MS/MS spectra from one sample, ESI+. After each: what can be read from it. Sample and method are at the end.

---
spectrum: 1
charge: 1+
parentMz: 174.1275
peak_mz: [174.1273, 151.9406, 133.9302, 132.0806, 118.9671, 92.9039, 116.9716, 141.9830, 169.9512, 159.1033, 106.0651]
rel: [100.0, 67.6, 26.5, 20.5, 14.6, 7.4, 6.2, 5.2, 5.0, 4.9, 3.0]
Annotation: Ion formula probably C12H16N+. This scan alone may not settle the call. It comes off at 8.1 min.

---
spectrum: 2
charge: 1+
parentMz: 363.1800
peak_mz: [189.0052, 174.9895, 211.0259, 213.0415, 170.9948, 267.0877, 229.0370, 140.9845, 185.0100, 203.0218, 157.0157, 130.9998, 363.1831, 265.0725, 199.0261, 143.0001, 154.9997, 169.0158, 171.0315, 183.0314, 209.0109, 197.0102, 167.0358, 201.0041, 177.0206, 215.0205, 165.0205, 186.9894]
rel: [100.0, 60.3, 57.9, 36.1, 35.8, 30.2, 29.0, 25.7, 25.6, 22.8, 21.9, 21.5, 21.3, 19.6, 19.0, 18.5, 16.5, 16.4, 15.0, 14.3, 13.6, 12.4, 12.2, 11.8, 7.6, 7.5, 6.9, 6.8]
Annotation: Likely metal adduct ion. This scan alone may not settle the call. Estimated probability 0.82. It comes off at 8.1 min.

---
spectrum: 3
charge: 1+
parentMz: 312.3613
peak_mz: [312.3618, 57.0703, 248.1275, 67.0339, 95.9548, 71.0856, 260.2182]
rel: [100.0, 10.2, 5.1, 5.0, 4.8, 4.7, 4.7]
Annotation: Composition C21H46N+; not identified further. This scan alone may not settle the call. It comes off at 8.0 min.

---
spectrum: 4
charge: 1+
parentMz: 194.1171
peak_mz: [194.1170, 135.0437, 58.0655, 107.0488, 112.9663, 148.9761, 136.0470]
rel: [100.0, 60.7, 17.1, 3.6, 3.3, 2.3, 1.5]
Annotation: [M]+ of C11H16NO2; best candidate, uncertain: (4-carboxyphenyl)methyl-trimethylazanium, C[N+](C)(C)Cc1ccc(C(=O)O)cc1. Estimated probability 0.58. It comes off at 8.0 min.
Assigned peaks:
  m/z 58.0655 C3H8N+
  m/z 107.0488 C7H7O+ (C4H9NO lost)
  m/z 135.0437 C8H7O2+ (C3H9N lost)
  m/z 194.1170 precursor
Chance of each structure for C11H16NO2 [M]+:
  (4-carboxyphenyl)methyl-trimethylazanium, C[N+](C)(C)Cc1ccc(C(=O)O)cc1, p=0.58
  (3-carboxyphenyl)methyl-trimethylazanium, C[N+](C)(C)Cc1cccc(C(=O)O)c1, p=0.06
  none of these, p=0.36

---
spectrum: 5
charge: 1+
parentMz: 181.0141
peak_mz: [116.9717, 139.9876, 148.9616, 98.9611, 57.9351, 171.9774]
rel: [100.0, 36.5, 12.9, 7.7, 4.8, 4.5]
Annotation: Likely inorganic or metal-containing ion. Estimated probability 0.80. It comes off at 8.1 min.

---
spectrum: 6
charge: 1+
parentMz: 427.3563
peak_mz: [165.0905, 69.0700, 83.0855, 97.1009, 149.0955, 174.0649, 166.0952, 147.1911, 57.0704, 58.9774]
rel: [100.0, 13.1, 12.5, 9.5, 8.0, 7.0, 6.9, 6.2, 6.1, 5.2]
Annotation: C29H47O2+; most likely C29H46O2 as [M+H]+. No structure assigned. Estimated probability 0.84. It comes off at 8.1 min.
Assigned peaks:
  m/z 57.0704 C4H9+
  m/z 69.0700 C5H9+
  m/z 83.0855 C6H11+
  m/z 97.1009 C7H13+
  m/z 149.0955 C10H13O+
  m/z 165.0905 C10H13O2+
Chance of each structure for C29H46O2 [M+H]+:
  CC(C)=CCCC(C)=CCCC(C)CCCC1(C)CCc2c(C)c(O)c(C)c(C)c2O1, p=0.48
  none of these, p=0.52

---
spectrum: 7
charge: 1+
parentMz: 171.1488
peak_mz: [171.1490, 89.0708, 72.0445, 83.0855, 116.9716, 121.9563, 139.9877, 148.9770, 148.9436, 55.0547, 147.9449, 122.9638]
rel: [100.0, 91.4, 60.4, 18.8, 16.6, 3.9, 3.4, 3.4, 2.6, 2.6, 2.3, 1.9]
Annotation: C9H19N2O+; most likely C9H18N2O as [M+H]+. No structure assigned. Estimated probability 0.89. It comes off at 8.2 min.
Assigned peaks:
  m/z 72.0445 C3H6NO+ (C6H13N lost)
  m/z 83.0855 C6H11+ (C3H8N2O lost)
  m/z 89.0708 C3H9N2O+ (C6H10 lost)
  m/z 171.1490 precursor
Chance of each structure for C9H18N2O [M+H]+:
  3-Cyclohexyl-1,1-dimethylurea, CN(C)C(=O)NC1CCCCC1, p=0.19
  none of these, p=0.81

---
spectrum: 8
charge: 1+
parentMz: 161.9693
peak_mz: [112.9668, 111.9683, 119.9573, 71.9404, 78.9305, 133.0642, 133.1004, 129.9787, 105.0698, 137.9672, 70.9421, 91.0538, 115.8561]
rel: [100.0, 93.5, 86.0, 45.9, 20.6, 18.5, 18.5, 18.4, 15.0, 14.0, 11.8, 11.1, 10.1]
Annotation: Likely inorganic or metal-containing ion. Estimated probability 0.80. It comes off at 8.1 min.

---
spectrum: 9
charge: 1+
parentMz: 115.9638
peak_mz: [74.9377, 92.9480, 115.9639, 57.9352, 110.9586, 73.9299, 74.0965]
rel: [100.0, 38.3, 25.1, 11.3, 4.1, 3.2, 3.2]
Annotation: Likely inorganic or metal-containing ion. Estimated probability 0.80. It comes off at 8.1 min.

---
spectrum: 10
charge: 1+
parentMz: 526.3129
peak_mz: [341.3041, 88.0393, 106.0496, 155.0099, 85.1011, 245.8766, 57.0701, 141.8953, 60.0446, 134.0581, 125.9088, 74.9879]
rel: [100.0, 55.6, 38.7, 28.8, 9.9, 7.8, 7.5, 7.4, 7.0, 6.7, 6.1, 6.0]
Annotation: A weak lead: LPS 18:0, C24H48NO9P, [M+H]+. Estimated probability 0.64. It comes off at 8.1 min.
Assigned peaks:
  m/z 57.0701 C4H9+
  m/z 60.0446 C2H6NO+
  m/z 85.1011 C6H13+
  m/z 88.0393 C3H6NO2+
  m/z 106.0496 C3H8NO3+
  m/z 155.0099 C3H8O5P+
  m/z 341.3041 C21H41O3+

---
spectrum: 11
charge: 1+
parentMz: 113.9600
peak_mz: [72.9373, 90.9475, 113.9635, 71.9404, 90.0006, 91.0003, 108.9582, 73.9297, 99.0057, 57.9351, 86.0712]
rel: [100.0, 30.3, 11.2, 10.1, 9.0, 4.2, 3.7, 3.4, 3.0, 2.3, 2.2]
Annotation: Likely inorganic or metal-containing ion. Estimated probability 0.80. It comes off at 8.1 min.

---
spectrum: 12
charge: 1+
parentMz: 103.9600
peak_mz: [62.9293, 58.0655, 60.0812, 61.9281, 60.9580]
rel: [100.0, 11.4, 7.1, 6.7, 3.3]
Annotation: Likely inorganic or metal-containing ion. This scan alone may not settle the call. Estimated probability 0.78. It comes off at 8.0 min.

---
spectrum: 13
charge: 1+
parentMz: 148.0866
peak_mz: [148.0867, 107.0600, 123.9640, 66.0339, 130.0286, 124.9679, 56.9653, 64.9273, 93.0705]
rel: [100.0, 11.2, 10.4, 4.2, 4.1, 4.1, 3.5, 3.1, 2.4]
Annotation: Ion formula probably C8H10N3+. It comes off at 8.1 min.

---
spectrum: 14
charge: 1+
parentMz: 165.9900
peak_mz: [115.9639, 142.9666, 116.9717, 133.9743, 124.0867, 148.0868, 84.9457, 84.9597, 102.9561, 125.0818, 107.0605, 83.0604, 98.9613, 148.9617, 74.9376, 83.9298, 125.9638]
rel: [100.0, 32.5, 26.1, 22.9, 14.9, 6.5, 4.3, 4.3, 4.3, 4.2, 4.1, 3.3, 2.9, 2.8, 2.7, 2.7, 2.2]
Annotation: Likely inorganic or metal-containing ion. Estimated probability 0.80. It comes off at 8.1 min.

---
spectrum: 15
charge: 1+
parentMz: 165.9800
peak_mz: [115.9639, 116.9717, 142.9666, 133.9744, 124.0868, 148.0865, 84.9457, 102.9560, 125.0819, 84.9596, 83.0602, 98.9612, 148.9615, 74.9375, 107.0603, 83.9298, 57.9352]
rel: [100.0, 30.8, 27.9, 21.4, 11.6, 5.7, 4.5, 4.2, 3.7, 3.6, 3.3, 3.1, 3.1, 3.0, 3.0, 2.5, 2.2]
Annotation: Likely inorganic or metal-containing ion. Estimated probability 0.80. It comes off at 8.2 min.

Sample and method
Species: Mus musculus
MS platform: Q Exactive
Preparation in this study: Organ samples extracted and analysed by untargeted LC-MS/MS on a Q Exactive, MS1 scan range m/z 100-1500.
Material: lung
Sex: female
Dataset: ABX 3D Mouse Plates 22-28
